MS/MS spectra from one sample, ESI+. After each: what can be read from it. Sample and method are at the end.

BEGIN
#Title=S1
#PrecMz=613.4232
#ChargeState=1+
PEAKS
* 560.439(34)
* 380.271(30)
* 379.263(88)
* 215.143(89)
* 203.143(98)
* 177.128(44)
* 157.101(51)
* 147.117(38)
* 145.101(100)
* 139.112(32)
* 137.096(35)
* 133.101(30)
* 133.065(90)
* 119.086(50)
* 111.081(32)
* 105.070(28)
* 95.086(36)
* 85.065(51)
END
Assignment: Ion formula probably C41H57O4+. Class: Prenol lipids. (p = 0.80). Retention time: 7.9 min.
Peak formulas, by exact mass: 380.271 C26H36O2+•; 379.263 C26H35O2+; 215.143 C15H19O+; 203.143 C14H19O+; 177.128 C12H17O+; 157.101 C12H13+; 147.117 C11H15+; 145.101 C11H13+; 139.112 C9H15O+; 137.096 C9H13O+; 133.101 C10H13+; 133.065 C9H9O+; 119.086 C9H11+; 111.081 C7H11O+; 105.070 C8H9+; 95.086 C7H11+; 85.065 C5H9O+

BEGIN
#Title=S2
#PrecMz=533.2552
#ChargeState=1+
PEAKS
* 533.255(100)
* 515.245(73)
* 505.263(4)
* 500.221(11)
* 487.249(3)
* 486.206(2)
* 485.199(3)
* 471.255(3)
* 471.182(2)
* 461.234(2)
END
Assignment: C33H33N4O3+; most likely C33H32N4O3 as [M+H]+. No structure assigned. Class: Tetrapyrroles and derivatives. (p = 0.81). Retention time: 8.0 min.
Peak formulas, by exact mass: 533.255 C33H33N4O3+ (precursor); 515.245 C33H31N4O2+ (loss of H2O); 500.221 C32H28N4O2+•

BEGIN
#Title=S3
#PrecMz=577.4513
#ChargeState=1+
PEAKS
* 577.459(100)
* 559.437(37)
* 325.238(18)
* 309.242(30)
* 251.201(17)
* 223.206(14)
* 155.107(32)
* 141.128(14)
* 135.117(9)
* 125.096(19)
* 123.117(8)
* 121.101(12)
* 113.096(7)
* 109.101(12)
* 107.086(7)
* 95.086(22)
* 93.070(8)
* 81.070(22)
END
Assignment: Fragments with one fitting formula: 155.107 C9H15O2+, 141.128 C9H17O+, 135.117 C10H15+, 125.096 C8H13O+, 123.117 C9H15+, 121.101 C9H13+, 113.096 C7H13O+, 109.101 C8H13+, 107.086 C8H11+, 95.086 C7H11+, 93.070 C7H9+, 81.070 C6H9+. Formula: undetermined. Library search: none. Retention time: 8.0 min.

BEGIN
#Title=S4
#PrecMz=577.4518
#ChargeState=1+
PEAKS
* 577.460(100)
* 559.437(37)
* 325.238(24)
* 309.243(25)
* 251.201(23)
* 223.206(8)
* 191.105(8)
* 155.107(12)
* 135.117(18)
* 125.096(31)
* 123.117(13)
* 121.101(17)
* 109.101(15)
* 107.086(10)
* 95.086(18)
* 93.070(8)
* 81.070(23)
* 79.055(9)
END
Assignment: Fragments with one fitting formula: 155.107 C9H15O2+, 135.117 C10H15+, 125.096 C8H13O+, 123.117 C9H15+, 121.101 C9H13+, 109.101 C8H13+, 107.086 C8H11+, 95.086 C7H11+, 93.070 C7H9+, 81.070 C6H9+, 79.055 C6H7+. Formula: undetermined. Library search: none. Retention time: 8.0 min.

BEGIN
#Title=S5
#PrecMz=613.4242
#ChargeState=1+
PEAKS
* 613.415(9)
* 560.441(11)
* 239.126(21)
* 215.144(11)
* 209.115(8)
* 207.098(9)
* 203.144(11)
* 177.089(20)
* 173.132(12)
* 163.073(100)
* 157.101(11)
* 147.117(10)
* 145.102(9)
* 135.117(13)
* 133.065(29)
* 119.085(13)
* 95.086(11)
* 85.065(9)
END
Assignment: Ion formula probably C41H57O4+. A better scan would help confirm this. Retention time: 8.0 min.

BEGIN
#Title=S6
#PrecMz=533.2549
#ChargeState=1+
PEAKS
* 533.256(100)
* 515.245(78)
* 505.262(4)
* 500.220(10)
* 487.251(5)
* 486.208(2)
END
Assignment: C33H33N4O3+; most likely C33H32N4O3 as [M+H]+. No structure assigned. Class: Tetrapyrroles and derivatives. (p = 0.80). Retention time: 8.0 min.
Peak formulas, by exact mass: 533.256 C33H33N4O3+ (precursor); 515.245 C33H31N4O2+ (loss of H2O); 505.262 C32H33N4O2+ (loss of CO); 500.220 C32H28N4O2+•; 487.251 C32H31N4O+ (loss of CH2O2)

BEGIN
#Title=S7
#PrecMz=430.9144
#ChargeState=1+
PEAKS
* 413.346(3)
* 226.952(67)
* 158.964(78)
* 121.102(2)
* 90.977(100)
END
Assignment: Reads as salt cluster ion (C6H6O12Na7+). (p = 0.84). Retention time: 8.1 min.

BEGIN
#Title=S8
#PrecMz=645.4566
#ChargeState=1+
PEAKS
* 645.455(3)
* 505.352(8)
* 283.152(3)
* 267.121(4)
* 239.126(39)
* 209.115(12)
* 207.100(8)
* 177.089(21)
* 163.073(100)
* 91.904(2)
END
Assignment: Formula: undetermined. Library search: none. Retention time: 8.1 min.

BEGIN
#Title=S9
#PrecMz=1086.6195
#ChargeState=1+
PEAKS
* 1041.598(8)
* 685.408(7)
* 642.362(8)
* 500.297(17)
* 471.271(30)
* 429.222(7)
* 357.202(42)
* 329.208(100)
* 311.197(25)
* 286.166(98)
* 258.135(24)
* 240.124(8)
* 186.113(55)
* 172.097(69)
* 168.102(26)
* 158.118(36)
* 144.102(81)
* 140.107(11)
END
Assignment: Tentatively CCC1NC(=O)C(C)OC(=O)C(C(C)C)NC(=O)C(C(C)C)OC(=O)C(C(C)C)NC(=O)C(C)OC(=O)C(C(C)C)NC(=O)C(C(C)C)OC(=O)C(C(C)C)NC(=O)C(C)OC(=O)C(C)NC(=O)C(C(C)C)OC1=O or a related isomer (C51H84N6O18, [M+NH4]+). Class: Peptidomimetics. (p = 0.51). Retention time: 8.1 min.
Peak formulas, by exact mass: 1041.598 C50H85N6O17+ (loss of CH3NO); 685.408 C38H57N2O9+; 357.202 C17H29N2O6+; 311.197 C16H27N2O4+; 286.166 C14H24NO5+; 186.113 C9H16NO3+; 172.097 C8H14NO3+; 168.102 C9H14NO2+; 158.118 C8H16NO2+; 144.102 C7H14NO2+; 140.107 C8H14NO+

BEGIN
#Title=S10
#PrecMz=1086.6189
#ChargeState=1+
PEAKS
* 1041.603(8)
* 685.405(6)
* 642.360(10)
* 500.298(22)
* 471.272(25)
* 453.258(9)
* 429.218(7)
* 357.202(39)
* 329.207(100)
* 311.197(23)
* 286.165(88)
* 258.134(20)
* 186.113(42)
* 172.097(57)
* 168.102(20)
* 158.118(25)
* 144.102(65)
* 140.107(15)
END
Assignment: Tentatively CCC1NC(=O)C(C)OC(=O)C(C(C)C)NC(=O)C(C(C)C)OC(=O)C(C(C)C)NC(=O)C(C)OC(=O)C(C(C)C)NC(=O)C(C(C)C)OC(=O)C(C(C)C)NC(=O)C(C)OC(=O)C(C)NC(=O)C(C(C)C)OC1=O or a related isomer (C51H84N6O18, [M+NH4]+). Class: Peptidomimetics. (p = 0.51). Retention time: 8.2 min.
Peak formulas, by exact mass: 453.258 C35H33+; 429.218 C27H29N2O3+; 357.202 C17H29N2O6+; 329.207 C16H29N2O5+; 311.197 C16H27N2O4+; 286.165 C14H24NO5+; 186.113 C9H16NO3+; 172.097 C8H14NO3+; 168.102 C9H14NO2+; 158.118 C8H16NO2+; 144.102 C7H14NO2+; 140.107 C8H14NO+

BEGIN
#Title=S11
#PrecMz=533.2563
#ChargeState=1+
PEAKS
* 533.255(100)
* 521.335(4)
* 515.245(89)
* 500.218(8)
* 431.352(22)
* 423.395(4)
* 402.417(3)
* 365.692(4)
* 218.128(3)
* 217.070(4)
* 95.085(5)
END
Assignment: Precursor loses H2O to 515.245. Fragments with one fitting formula: 95.085 C7H11+. Formula: undetermined. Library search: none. Retention time: 8.3 min.

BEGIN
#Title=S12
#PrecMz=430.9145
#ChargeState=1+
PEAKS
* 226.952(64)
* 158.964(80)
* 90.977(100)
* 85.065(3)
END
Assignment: Reads as salt cluster ion (C6H6O12Na7+). (p = 0.84). Retention time: 8.4 min.

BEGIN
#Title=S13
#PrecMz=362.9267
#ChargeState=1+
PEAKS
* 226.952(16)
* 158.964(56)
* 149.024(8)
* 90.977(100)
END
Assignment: Reads as salt cluster ion (C5H5O10Na6+). (p = 0.94). Retention time: 8.4 min.

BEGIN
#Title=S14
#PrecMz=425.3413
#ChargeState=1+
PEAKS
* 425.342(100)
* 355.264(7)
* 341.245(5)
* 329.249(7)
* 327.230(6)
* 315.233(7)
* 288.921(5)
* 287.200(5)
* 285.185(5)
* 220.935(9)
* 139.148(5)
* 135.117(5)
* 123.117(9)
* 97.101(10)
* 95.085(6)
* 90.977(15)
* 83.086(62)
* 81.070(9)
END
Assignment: C29H45O2+; most likely C29H44O2 as [M+H]+. No structure assigned. Class: Steroids and steroid derivatives. (p = 0.84). Retention time: 8.4 min.
Peak formulas, by exact mass: 425.342 C29H45O2+ (precursor); 355.264 C24H35O2+ (loss of C5H10); 329.249 C22H33O2+ (loss of C7H12); 315.233 C21H31O2+ (loss of C8H14); 285.185 C19H25O2+ (loss of C10H20); 139.148 C10H19+; 135.117 C10H15+; 123.117 C9H15+; 97.101 C7H13+; 95.085 C7H11+; 83.086 C6H11+; 81.070 C6H9+

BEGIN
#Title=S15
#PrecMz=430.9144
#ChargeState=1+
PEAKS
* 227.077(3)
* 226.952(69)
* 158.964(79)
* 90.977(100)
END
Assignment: Reads as salt cluster ion (C6H6O12Na7+). (p = 0.84). Retention time: 8.5 min.

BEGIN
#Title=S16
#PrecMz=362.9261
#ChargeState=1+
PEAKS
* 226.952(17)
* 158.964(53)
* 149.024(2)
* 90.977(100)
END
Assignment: Reads as salt cluster ion (C5H5O10Na6+). (p = 0.94). Retention time: 8.5 min.

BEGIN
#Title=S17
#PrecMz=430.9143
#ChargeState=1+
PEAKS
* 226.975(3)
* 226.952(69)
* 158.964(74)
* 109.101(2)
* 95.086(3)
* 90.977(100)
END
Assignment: Reads as salt cluster ion (C6H6O12Na7+). (p = 0.84). Retention time: 8.5 min.

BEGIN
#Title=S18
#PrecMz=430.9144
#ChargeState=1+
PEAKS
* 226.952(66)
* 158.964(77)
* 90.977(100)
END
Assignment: Reads as salt cluster ion (C6H6O12Na7+). (p = 0.84). Retention time: 8.6 min.

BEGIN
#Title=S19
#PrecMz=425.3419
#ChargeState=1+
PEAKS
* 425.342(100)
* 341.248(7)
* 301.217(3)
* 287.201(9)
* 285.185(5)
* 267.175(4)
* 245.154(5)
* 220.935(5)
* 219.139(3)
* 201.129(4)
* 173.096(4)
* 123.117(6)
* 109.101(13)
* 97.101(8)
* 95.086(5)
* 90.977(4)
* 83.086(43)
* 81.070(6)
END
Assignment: C29H45O2+; most likely C29H44O2 as [M+H]+. No structure assigned. Class: Steroids and steroid derivatives. (p = 0.85). Retention time: 8.6 min.
Peak formulas, by exact mass: 425.342 C29H45O2+ (precursor); 341.248 C23H33O2+ (loss of C6H12); 301.217 C20H29O2+ (loss of C9H16); 287.201 C19H27O2+ (loss of C10H18); 285.185 C19H25O2+ (loss of C10H20); 267.175 C19H23O+ (loss of C10H22O); 245.154 C16H21O2+ (loss of C13H24); 219.139 C14H19O2+; 173.096 C12H13O+; 123.117 C9H15+; 109.101 C8H13+; 97.101 C7H13+; 95.086 C7H11+; 83.086 C6H11+; 81.070 C6H9+

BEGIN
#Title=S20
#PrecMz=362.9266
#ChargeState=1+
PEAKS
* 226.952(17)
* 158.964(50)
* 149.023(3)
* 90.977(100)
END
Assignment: Reads as salt cluster ion (C5H5O10Na6+). (p = 0.94). Retention time: 8.7 min.

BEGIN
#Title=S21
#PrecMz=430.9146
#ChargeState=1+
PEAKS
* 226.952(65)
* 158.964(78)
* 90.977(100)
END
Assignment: Reads as salt cluster ion (C6H6O12Na7+). (p = 0.84). Retention time: 8.7 min.

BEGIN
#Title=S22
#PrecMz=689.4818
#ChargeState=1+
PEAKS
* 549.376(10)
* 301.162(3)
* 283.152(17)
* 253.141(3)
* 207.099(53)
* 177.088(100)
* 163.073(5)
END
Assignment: Formula: undetermined. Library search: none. Retention time: 8.7 min.

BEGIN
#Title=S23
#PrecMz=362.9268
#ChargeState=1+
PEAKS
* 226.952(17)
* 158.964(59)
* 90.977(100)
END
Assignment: Reads as salt cluster ion (C5H5O10Na6+). (p = 0.94). Retention time: 8.7 min.

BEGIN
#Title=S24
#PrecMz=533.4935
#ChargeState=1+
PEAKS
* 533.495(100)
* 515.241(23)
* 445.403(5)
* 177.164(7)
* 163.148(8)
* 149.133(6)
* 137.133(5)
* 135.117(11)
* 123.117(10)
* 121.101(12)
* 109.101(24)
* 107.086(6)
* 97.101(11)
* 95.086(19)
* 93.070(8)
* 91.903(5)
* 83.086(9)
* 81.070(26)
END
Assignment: Ion formula probably C35H65O3+. (p = 0.74). Retention time: 8.8 min.
Peak formulas, by exact mass: 533.495 C35H65O3+ (precursor); 445.403 C30H53O2+ (loss of C5H12O); 177.164 C13H21+; 163.148 C12H19+; 149.133 C11H17+; 137.133 C10H17+; 135.117 C10H15+; 123.117 C9H15+; 121.101 C9H13+; 109.101 C8H13+; 107.086 C8H11+; 97.101 C7H13+; 95.086 C7H11+; 93.070 C7H9+; 83.086 C6H11+; 81.070 C6H9+

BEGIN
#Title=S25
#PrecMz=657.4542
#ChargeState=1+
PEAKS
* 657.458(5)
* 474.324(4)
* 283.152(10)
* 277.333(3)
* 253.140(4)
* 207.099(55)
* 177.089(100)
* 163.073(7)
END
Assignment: Formula: undetermined. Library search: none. Retention time: 8.8 min.

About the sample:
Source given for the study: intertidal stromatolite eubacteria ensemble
Mass spectrometer: Q Exactive
Preparation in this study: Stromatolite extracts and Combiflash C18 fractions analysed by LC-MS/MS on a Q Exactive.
Study design: Stromatolite samples from an intertidal pool were profiled by LC-MS/MS for natural products. Four subsamples (flags) were extracted, and one bulk extract was separated into C18 flash chromatography fractions.
This injection: setting: intertidal pool
Dataset: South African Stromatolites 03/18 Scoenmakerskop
